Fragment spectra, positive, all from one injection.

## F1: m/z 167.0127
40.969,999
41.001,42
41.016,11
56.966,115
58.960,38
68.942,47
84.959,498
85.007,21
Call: Reads as inorganic or metal-containing ion. Retention 0.7 min.

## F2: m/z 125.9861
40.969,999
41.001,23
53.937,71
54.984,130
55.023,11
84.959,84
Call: Reads as inorganic or metal-containing ion. This scan alone may not settle the call. Retention 0.5 min.

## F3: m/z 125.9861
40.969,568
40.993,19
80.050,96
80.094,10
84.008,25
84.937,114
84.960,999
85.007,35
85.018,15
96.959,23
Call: Reads as inorganic or metal-containing ion. Retention 0.5 min.

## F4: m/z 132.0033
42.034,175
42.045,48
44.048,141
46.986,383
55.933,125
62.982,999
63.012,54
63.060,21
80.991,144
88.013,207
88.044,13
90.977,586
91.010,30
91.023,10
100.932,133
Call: Reads as inorganic or metal-containing ion. Retention 0.4 min.

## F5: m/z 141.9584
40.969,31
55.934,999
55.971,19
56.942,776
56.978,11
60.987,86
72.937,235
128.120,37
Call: Reads as inorganic or metal-containing ion. Retention 0.7 min.

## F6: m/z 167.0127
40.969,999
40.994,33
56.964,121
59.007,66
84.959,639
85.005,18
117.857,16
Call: Reads as inorganic or metal-containing ion. Retention 0.6 min.

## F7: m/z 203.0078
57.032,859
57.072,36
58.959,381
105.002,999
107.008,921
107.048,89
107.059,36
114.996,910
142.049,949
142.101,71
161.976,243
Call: Fragments with one fitting formula: 57.032 C3H5O+. Retention 0.5 min.

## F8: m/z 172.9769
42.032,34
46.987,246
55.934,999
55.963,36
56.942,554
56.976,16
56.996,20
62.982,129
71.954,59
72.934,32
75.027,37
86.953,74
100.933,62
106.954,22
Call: Reads as inorganic or metal-containing ion. Retention 0.6 min.

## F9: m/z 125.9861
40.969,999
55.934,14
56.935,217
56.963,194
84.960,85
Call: Reads as inorganic or metal-containing ion. Retention 0.7 min.

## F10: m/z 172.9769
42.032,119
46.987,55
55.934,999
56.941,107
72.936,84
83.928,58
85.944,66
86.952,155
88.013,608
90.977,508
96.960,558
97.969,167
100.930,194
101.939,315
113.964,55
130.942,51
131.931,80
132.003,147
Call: Reads as inorganic or metal-containing ion. Retention 0.4 min.

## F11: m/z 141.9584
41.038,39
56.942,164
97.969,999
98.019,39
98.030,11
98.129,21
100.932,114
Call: Reads as inorganic or metal-containing ion. Retention 0.7 min.

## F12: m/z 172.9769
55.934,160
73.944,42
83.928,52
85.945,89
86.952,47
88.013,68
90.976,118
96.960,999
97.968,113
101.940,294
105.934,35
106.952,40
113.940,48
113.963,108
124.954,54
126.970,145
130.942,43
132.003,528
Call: Reads as inorganic or metal-containing ion. Retention 0.6 min.

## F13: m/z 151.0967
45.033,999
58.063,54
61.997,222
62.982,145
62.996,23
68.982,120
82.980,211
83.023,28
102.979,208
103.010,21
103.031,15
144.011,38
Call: Best ion formula, uncertain: C6H15O4+. Retention 0.5 min.
Peak assignments: m/z 45.033 C2H5O+
Structure candidates for C6H14O4 [M+H]+, most likely first: Triethylene glycol, OCCOCCOCCO: 0.28; not listed: 0.72

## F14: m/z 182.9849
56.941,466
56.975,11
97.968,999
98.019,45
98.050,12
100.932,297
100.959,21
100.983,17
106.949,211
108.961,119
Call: Likely iron adduct ion: FeC5H7N2O2+. Retention 0.4 min.

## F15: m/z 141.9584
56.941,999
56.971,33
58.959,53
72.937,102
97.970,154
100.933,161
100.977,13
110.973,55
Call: Reads as inorganic or metal-containing ion. Retention 0.7 min.

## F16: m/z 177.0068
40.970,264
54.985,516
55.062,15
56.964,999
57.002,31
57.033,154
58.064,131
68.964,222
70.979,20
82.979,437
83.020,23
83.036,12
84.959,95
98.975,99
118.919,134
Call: Reads as inorganic or metal-containing ion. Retention 0.5 min.

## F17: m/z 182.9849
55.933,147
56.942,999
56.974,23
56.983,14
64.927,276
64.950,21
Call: Reads as inorganic or metal-containing ion. Retention 0.4 min.

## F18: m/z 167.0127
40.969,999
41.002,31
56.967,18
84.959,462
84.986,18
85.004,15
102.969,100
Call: Reads as inorganic or metal-containing ion. Retention 0.7 min.

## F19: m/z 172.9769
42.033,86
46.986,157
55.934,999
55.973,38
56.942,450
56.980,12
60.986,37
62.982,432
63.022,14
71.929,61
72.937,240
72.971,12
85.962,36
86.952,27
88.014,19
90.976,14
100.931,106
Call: Reads as inorganic or metal-containing ion. Retention 0.4 min.

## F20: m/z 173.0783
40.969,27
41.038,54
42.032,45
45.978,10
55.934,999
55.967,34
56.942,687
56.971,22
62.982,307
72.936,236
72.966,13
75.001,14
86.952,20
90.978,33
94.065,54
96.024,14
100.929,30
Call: Reads as inorganic or metal-containing ion. Retention 0.6 min.

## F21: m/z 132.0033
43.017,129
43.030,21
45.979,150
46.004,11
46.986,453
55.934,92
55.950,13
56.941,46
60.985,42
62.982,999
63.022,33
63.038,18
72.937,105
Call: Reads as inorganic or metal-containing ion. Retention 0.4 min.

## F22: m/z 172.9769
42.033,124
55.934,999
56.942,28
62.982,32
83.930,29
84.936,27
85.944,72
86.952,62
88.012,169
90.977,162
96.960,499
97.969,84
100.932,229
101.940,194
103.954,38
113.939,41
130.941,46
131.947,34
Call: Reads as inorganic or metal-containing ion. Retention 0.7 min.

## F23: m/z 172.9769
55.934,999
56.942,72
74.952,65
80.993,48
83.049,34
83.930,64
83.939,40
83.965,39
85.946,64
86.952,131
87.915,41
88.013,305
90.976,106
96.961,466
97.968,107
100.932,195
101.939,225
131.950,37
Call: Reads as inorganic or metal-containing ion. Retention 0.6 min.

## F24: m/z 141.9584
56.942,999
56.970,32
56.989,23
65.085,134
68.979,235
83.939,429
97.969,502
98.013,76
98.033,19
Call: Reads as inorganic or metal-containing ion. Retention 0.4 min.

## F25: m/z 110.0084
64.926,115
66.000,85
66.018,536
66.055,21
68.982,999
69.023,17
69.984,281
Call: Best ion formula, uncertain: CH4NO5+. Some main peaks are unassigned, so the spectrum may be mixed. Retention 0.4 min.

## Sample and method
Run details: run type: blank
Dataset: Thapsia Chemical Defense
